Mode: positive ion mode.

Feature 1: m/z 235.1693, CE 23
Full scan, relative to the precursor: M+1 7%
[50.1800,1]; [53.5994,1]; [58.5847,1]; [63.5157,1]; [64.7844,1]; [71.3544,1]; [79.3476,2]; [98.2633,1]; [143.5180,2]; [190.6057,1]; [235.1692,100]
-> Ion formula probably C15H23O2+. A better scan would help confirm this. It comes off at 20.4 min.

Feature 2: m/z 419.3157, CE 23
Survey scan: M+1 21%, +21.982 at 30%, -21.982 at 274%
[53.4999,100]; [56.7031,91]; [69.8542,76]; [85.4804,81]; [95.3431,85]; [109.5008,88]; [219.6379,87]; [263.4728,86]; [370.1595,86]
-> Ion formula probably C26H43O4+. A better scan would help confirm this. Much of the strong signal is not assigned to this ion. It comes off at 20.3 min.

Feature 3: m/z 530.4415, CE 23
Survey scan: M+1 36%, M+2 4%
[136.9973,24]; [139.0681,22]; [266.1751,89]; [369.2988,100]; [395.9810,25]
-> Ion formula probably C30H60NO6+. (p = 0.71). It comes off at 20.4 min.
Assigned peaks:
369.2988: C22H41O4+
266.1751: C15H24NO3+

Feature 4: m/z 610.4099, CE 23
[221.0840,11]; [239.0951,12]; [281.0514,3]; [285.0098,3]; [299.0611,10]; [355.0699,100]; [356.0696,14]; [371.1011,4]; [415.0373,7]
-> Likely siloxane background ion. (p = 0.95) The spectrum may be mixed. It comes off at 20.4 min.

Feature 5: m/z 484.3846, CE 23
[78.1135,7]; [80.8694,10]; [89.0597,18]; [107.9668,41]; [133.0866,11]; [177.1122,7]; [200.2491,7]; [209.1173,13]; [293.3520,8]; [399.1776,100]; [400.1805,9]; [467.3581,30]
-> Ion C24H54NO8+, likely [M+NH4]+ of C24H50O8; structure open. The spectrum may be mixed. It comes off at 20.4 min.

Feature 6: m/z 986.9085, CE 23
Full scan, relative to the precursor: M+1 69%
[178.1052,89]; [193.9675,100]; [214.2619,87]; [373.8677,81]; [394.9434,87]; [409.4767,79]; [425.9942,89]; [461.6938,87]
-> Ion formula probably C63H120NO6+. A better scan would help confirm this. Much of the strong signal is not assigned to this ion. It comes off at 20.5 min.

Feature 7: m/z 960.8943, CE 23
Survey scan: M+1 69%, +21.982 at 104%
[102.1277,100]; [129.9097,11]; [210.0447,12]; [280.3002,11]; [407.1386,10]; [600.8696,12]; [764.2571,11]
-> Ion formula probably C61H118NO6+. (p = 0.63). It comes off at 20.5 min.
Assigned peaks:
280.3002: C19H38N+

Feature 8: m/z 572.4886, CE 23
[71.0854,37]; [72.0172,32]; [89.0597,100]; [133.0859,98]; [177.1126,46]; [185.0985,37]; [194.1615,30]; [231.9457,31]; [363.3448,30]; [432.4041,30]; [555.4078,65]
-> Ion formula probably C33H66NO6+. (p = 0.68) The spectrum may be mixed. It comes off at 20.6 min.
Assigned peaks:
432.4041: C25H54NO4+
71.0854: C5H11+

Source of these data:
Organism: Homo sapiens
MS platform: Thermo Orbitrap Exploris 240
This injection: strain: HFF-hTERT fibroblasts; treatment: mock infection; material: cultured fibroblast cells; time: 24 hours post infection; infection status: Uninfected
Title: Measuring PC synthesis via Land Cycle in HCMV infected fibroblasts using labeled LPC(17:0).
